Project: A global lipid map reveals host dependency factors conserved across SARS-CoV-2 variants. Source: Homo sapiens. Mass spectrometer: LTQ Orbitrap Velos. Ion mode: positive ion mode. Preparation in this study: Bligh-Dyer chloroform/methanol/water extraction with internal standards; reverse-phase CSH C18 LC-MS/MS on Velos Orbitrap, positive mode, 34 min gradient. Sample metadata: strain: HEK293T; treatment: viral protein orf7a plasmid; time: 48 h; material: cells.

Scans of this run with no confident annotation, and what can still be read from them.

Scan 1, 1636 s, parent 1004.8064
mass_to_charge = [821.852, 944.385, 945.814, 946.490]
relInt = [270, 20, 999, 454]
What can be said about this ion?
The ion is C58H112NNaO8P+. A better scan would help confirm this.

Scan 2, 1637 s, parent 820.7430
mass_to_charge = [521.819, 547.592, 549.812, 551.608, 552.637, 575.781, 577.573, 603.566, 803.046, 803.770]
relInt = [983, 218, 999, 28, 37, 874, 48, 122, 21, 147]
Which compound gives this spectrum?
Ion formula probably C51H98NO6+. Much of the strong signal is not assigned to this ion.

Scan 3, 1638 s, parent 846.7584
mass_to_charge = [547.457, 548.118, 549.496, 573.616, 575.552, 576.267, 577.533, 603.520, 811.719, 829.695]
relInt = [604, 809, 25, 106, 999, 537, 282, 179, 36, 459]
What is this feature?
Ion formula probably C53H100NO6+.

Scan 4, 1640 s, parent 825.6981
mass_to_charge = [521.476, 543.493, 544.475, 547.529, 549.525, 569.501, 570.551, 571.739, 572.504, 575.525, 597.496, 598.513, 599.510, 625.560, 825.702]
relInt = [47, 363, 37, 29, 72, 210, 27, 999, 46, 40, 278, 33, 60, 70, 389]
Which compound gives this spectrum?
The ion is C51H94NaO6+. A better scan would help confirm this. Much of the strong signal is not assigned to this ion.

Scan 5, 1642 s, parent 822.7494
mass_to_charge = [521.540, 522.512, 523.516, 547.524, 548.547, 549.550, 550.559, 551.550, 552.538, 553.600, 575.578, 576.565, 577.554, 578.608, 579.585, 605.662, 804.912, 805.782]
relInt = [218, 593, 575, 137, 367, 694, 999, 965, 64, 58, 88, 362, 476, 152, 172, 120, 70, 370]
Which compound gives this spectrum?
Ion formula probably C51H98NO6+. What was isolated is the M+2 isotope of that ion.

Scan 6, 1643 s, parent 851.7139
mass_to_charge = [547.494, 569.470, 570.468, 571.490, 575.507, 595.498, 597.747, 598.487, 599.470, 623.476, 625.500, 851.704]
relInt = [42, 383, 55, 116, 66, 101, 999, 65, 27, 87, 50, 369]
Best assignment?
The ion is C53H96NaO6+. A better scan would help confirm this. Much of the strong signal is not assigned to this ion.

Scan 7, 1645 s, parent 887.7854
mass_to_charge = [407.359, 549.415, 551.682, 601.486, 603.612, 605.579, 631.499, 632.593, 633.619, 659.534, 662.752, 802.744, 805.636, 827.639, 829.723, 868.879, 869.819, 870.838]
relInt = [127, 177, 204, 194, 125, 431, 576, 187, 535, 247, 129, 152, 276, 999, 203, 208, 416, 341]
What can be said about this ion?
Ion formula probably C55H103N2O6+. Another ion of the same compound would help confirm this.

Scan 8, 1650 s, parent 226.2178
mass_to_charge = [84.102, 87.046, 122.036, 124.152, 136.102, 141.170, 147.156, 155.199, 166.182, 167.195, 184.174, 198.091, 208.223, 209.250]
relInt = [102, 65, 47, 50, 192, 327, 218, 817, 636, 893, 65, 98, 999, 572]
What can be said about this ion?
Ion formula probably C14H28NO+. A better scan would help confirm this. Much of the strong signal is not assigned to this ion.
